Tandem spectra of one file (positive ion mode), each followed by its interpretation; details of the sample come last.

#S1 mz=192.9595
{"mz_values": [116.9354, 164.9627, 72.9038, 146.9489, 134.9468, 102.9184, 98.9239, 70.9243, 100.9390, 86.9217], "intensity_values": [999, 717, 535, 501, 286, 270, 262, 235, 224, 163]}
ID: Likely inorganic or metal-containing ion. Retention 9.6 min.

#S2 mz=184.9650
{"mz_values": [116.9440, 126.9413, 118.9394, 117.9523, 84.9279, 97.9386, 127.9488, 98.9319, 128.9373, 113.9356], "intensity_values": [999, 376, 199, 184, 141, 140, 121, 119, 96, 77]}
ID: Likely inorganic or metal-containing ion. Retention 9.4 min.

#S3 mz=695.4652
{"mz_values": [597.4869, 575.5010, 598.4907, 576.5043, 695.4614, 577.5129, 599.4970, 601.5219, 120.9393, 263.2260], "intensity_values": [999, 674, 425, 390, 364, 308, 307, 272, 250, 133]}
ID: Probably PA 34:2, C37H69O8P, as [M+Na]+. Retention 7.7 min.
Peak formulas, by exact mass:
- m/z 695.4614 precursor
- m/z 597.4869 C37H66NaO4+ (loss of H3PO4)
- m/z 575.5010 C35H68NaO4+ (loss of C2HO4P)

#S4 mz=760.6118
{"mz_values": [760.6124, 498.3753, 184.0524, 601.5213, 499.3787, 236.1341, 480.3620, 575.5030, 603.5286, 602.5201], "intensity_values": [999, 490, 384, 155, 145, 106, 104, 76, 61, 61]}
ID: Tentative composition C46H82NO7+. A better scan would help confirm this. Retention 7.9 min.

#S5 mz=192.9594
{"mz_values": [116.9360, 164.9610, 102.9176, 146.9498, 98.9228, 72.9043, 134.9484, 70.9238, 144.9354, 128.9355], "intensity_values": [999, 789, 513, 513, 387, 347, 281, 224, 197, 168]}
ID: Likely inorganic or metal-containing ion. Retention 9.6 min.

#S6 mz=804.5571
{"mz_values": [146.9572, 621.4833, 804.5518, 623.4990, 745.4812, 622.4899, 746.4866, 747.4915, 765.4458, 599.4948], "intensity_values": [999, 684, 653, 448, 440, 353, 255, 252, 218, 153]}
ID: Tentative composition C44H80NNaO8P+. A better scan would help confirm this. Retention 8.4 min.
Peak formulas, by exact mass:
- m/z 804.5518 precursor
- m/z 747.4915 C41H73NaO8P+ (loss of C3H7N)
- m/z 746.4866 C41H72NaO8P+•
- m/z 745.4812 C41H71NaO8P+ (loss of C3H9N)

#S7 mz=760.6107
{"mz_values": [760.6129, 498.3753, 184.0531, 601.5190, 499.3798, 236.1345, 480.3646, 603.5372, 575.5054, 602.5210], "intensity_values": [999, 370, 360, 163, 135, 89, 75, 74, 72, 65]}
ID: Tentative composition C46H82NO7+. A better scan would help confirm this. Retention 7.8 min.

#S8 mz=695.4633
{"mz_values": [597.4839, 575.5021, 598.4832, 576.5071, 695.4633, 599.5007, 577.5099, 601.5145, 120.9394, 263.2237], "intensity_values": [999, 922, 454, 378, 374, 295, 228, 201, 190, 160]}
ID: Probably PA 34:2, C37H69O8P, as [M+Na]+. Retention 7.8 min.
Peak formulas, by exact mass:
- m/z 695.4633 precursor
- m/z 599.5007 C37H68NaO4+ (loss of HO4P)
- m/z 597.4839 C37H66NaO4+ (loss of H3PO4)
- m/z 575.5021 C35H68NaO4+ (loss of C2HO4P)

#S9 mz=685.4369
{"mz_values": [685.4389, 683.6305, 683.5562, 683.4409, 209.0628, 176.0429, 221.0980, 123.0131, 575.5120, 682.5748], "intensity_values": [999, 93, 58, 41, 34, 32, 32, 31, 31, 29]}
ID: Tentative composition C42H63NaO4P+. Another ion of the same compound would help confirm this. Retention 8.3 min.

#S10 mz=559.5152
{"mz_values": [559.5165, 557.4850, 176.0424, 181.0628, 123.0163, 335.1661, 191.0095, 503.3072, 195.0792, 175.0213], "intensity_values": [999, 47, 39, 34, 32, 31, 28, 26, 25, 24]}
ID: Likely inorganic or metal-containing ion. A better scan would help confirm this. Retention 8.6 min.

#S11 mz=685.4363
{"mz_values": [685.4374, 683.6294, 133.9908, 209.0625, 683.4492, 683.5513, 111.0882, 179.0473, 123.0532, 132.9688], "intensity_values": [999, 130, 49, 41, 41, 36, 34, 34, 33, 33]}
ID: Tentative composition C42H63NaO4P+. Another ion of the same compound would help confirm this. Retention 8.3 min.

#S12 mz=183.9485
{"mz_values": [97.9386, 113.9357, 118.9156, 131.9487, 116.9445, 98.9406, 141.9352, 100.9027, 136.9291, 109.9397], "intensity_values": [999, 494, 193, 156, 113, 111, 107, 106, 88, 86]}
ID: Likely inorganic or metal-containing ion. Retention 9.7 min.

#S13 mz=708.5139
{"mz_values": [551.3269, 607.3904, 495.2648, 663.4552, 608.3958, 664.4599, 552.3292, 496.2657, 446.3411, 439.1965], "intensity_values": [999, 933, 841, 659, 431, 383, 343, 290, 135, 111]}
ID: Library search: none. Ranked ion formulas (unconfirmed): C44H71NO4P+ 0.08. Mass differences fit C2H7N to 663.4552. Retention 8.5 min.

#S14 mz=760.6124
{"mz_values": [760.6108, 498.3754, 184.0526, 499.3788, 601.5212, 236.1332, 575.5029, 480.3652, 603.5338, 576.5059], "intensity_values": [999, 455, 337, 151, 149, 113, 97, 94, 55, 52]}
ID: Tentative composition C46H82NO7+. A better scan would help confirm this. Retention 7.9 min.

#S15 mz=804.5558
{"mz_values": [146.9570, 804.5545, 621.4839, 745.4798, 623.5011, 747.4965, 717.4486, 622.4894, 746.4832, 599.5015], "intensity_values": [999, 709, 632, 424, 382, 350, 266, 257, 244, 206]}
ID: Tentative composition C44H80NNaO8P+. A better scan would help confirm this. Retention 9.2 min.
Peak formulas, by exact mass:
- m/z 804.5545 precursor
- m/z 746.4832 C41H72NaO8P+•
- m/z 745.4798 C41H71NaO8P+ (loss of C3H9N)
- m/z 717.4486 C39H67NaO8P+ (loss of C5H13N)

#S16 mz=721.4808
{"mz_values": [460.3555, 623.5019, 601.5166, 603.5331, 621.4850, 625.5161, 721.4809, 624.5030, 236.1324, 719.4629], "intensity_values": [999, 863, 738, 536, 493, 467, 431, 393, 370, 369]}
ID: Probably PA 36:3, C39H71O8P, as [M+Na]+. A better scan would help confirm this. Retention 7.7 min.
Peak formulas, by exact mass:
- m/z 721.4809 precursor
- m/z 625.5161 C39H70NaO4+ (loss of HO4P)
- m/z 623.5019 C39H68NaO4+ (loss of H3PO4)
- m/z 601.5166 C37H70NaO4+ (loss of C2HO4P)
- m/z 460.3555 C29H48O4+•

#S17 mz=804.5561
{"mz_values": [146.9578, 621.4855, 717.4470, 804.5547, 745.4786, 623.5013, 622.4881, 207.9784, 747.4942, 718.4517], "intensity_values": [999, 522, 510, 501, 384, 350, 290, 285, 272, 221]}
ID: Tentative composition C44H80NNaO8P+. A better scan would help confirm this. Retention 9.2 min.
Peak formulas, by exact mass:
- m/z 804.5547 precursor
- m/z 747.4942 C41H73NaO8P+ (loss of C3H7N)
- m/z 745.4786 C41H71NaO8P+ (loss of C3H9N)
- m/z 717.4470 C39H67NaO8P+ (loss of C5H13N)

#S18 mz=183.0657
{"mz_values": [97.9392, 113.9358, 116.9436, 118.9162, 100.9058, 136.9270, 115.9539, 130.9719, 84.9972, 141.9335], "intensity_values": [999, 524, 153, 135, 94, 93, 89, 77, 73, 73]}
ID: Likely inorganic or metal-containing ion. Retention 10.0 min.

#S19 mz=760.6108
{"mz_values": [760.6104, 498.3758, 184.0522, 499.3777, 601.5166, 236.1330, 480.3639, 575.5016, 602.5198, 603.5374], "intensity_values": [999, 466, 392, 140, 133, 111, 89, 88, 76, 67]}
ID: Tentative composition C46H82NO7+. A better scan would help confirm this. Retention 7.9 min.

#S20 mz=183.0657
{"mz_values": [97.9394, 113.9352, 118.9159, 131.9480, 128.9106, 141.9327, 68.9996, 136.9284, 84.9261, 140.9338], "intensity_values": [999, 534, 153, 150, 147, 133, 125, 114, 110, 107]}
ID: Likely inorganic or metal-containing ion. Retention 9.9 min.

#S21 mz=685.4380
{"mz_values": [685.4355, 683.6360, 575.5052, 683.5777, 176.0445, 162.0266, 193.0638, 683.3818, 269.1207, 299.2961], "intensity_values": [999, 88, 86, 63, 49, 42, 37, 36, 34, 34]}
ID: Tentative composition C42H63NaO4P+. Another ion of the same compound would help confirm this. Retention 8.3 min.

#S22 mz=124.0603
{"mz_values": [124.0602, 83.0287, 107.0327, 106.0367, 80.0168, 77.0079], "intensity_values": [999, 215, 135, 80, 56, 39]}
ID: Tentative composition C2H7N5Na+. Retention 9.3 min.

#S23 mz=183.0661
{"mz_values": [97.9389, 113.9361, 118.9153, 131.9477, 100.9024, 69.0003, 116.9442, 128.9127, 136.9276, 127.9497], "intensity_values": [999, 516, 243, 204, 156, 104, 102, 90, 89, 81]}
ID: Likely inorganic or metal-containing ion. Retention 9.8 min.

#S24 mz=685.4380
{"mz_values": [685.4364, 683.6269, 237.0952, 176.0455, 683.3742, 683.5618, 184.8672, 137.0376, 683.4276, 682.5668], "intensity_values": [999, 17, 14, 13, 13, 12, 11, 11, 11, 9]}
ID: Tentative composition C42H63NaO4P+. Another ion of the same compound would help confirm this. Retention 8.4 min.

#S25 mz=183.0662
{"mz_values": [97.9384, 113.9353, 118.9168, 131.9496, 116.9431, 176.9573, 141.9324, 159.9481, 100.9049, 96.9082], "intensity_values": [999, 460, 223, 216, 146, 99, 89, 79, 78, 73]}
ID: Likely inorganic or metal-containing ion. Retention 9.9 min.

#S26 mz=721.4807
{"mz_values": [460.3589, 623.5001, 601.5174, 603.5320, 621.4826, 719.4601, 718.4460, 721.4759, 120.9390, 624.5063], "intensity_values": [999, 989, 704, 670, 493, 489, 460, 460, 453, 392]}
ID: Composition C39H71NaO8P+; not identified further. A better scan would help confirm this. Retention 7.8 min.

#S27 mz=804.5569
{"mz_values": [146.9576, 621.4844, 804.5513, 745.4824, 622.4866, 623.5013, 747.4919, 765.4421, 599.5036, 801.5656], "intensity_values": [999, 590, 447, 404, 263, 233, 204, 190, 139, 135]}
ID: Tentative composition C44H80NNaO8P+. A better scan would help confirm this. Retention 8.3 min.

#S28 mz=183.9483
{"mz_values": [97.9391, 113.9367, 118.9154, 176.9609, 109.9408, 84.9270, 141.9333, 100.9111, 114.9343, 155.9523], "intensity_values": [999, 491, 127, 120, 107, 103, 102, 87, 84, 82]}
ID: Likely inorganic or metal-containing ion. Retention 9.8 min.

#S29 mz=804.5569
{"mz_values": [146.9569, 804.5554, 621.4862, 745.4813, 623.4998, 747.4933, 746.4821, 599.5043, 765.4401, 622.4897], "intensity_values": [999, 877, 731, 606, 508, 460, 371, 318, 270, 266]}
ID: Tentative composition C44H80NNaO8P+. A better scan would help confirm this. Retention 8.3 min.
Peak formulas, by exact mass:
- m/z 804.5554 precursor
- m/z 747.4933 C41H73NaO8P+ (loss of C3H7N)
- m/z 746.4821 C41H72NaO8P+•
- m/z 745.4813 C41H71NaO8P+ (loss of C3H9N)

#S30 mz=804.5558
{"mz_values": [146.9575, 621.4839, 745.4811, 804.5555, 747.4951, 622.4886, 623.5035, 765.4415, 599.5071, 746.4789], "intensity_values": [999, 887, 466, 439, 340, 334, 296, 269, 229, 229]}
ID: Tentative composition C44H80NNaO8P+. A better scan would help confirm this. Retention 8.3 min.
Peak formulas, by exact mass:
- m/z 804.5555 precursor
- m/z 747.4951 C41H73NaO8P+ (loss of C3H7N)
- m/z 745.4811 C41H71NaO8P+ (loss of C3H9N)
- m/z 599.5071 C42H65NO+•

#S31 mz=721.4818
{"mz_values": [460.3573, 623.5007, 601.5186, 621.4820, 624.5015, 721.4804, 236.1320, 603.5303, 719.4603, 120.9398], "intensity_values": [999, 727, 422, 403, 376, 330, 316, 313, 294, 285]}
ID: Composition C39H71NaO8P+; not identified further. A better scan would help confirm this. Retention 7.8 min.

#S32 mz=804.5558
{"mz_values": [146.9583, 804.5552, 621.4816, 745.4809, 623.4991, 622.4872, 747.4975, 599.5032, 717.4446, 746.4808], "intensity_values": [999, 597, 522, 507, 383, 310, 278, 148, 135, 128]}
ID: Tentative composition C44H80NNaO8P+. A better scan would help confirm this. Retention 9.1 min.
Peak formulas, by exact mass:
- m/z 804.5552 precursor
- m/z 745.4809 C41H71NaO8P+ (loss of C3H9N)
- m/z 717.4446 C39H67NaO8P+ (loss of C5H13N)

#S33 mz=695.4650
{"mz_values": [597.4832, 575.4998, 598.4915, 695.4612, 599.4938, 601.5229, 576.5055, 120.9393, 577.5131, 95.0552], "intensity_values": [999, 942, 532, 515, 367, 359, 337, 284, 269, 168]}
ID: Probably PA 34:2, C37H69O8P, as [M+Na]+. Retention 7.8 min.
Peak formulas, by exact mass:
- m/z 695.4612 precursor
- m/z 598.4915 C37H67NaO4+•
- m/z 597.4832 C37H66NaO4+ (loss of H3PO4)
- m/z 575.4998 C35H68NaO4+ (loss of C2HO4P)

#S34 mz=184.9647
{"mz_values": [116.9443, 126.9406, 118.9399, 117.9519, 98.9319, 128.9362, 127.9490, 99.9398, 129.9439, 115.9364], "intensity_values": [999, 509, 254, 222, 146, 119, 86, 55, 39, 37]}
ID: Likely inorganic or metal-containing ion. Retention 9.4 min.

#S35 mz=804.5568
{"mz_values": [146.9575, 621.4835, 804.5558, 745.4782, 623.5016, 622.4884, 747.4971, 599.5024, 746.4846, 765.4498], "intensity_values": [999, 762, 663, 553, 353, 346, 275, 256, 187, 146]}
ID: Tentative composition C44H80NNaO8P+. Another ion of the same compound would help confirm this. Retention 7.8 min.
Peak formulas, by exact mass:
- m/z 804.5558 precursor
- m/z 746.4846 C41H72NaO8P+•
- m/z 745.4782 C41H71NaO8P+ (loss of C3H9N)

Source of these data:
Organism or sample type: Amanita smithiana
MS platform: impact HD
Study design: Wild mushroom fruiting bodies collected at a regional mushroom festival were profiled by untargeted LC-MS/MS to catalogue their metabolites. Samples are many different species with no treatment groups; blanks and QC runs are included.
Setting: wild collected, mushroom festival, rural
Extract: methanol
Material: mushroom fruiting body tissue
Dataset: Mount Pisgah Mushrooms 2019 Samples
Accession: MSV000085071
